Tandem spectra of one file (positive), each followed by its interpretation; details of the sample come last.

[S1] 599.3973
87.0438 37 C4H7O2+
115.0803 14
117.0928 15
131.0690 12 C6H11O3+
133.0893 8
165.1046 9
203.1290 12
204.1348 14
227.1996 100 C14H27O2+
228.2023 32
233.1741 8 C12H25O4+
235.1136 10
251.1903 11
256.2325 10
302.1177 9
345.2262 9 C18H33O6+
466.3565 12 C35H46+•
475.2856 17
487.2029 10
556.4221 11
595.8817 11
597.4308 10
Best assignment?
Tentative composition C36H55O7+. A better scan would help confirm this. Observed at 8.5 min.

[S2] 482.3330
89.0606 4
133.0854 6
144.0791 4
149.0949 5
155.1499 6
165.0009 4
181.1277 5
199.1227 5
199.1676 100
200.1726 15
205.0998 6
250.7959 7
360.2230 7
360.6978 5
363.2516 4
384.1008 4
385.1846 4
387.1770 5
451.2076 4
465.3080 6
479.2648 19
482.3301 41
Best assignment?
Formula: undetermined. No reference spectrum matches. Observed at 6.1 min.

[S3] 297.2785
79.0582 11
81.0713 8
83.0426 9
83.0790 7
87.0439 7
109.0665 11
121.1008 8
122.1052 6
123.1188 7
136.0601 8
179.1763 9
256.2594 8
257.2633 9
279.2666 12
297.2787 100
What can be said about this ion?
Ion C19H37O2+, likely [M+H]+ of C19H36O2; structure open. Observed at 7.1 min.

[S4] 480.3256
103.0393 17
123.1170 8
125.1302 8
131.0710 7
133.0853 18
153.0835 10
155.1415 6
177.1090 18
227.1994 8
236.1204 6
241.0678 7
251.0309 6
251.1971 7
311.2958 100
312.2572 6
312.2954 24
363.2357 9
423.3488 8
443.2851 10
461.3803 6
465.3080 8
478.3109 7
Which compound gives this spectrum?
Small ions: 131.0710 C6H11O3+, 123.1170 C9H15+, 103.0393 C4H7O3+. Formula: undetermined. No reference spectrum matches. Observed at 7.9 min.

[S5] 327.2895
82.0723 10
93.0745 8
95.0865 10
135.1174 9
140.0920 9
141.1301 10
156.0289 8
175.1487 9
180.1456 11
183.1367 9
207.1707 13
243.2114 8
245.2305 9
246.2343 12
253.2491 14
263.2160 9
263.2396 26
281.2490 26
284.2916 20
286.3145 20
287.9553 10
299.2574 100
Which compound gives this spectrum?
Tentative composition C20H39O3+. Observed at 7.7 min.

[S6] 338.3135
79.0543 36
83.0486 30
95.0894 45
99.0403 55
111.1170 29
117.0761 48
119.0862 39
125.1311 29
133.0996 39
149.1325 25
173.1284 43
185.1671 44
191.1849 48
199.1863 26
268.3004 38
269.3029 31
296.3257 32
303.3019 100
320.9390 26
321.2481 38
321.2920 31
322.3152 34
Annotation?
Small ions: 119.0862 C9H11+, 111.1170 C8H15+, 79.0543 C6H7+. Formula: undetermined. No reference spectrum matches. Observed at 9.2 min.

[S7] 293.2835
81.0699 58 C6H9+
83.0866 16
95.0850 58 C7H11+
97.1015 39 C7H13+
99.0792 31 C6H11O+
109.1016 51 C8H13+
113.0570 20
123.1162 82 C9H15+
125.1347 31
135.1151 15
137.1315 42 C10H17+
149.1251 12
150.1378 12
151.1493 34
163.1491 30
183.1727 25
205.1981 23
206.2006 17
219.2103 33 C16H27+ loss of C4H10O
223.2033 20
275.2729 27 C20H35+ loss of H2O
293.2822 100 C20H37O+ (precursor)
Annotation?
Ion C20H37O+, likely [M+H]+ of C20H36O; structure open. Observed at 6.4 min.

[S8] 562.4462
87.0427 4
142.8217 5
178.1020 5
213.1706 4
281.2944 6
282.2799 71 C18H36NO+
283.2909 6
291.2101 4 C22H27+
299.3058 19
309.3018 6
309.3244 11
310.2553 5
310.3092 100 C20H40NO+
311.3150 13
327.3358 9
371.1598 7
515.3333 6
559.2722 5
559.3815 57
560.3637 10
560.5185 6
562.4458 55 C32H61NNaO5+ (precursor)
What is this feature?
Tentative composition C32H61NNaO5+. Another ion of the same compound would help confirm this. Observed at 9.3 min.

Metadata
Sample origin: Homo sapiens
Mass spectrometer: maXis
Preparation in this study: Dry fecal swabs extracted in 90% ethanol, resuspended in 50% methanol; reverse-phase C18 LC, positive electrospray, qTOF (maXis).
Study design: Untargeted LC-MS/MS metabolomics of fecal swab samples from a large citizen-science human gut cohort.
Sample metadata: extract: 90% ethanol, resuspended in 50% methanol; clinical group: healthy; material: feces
Study: AmericanGut3K dataset
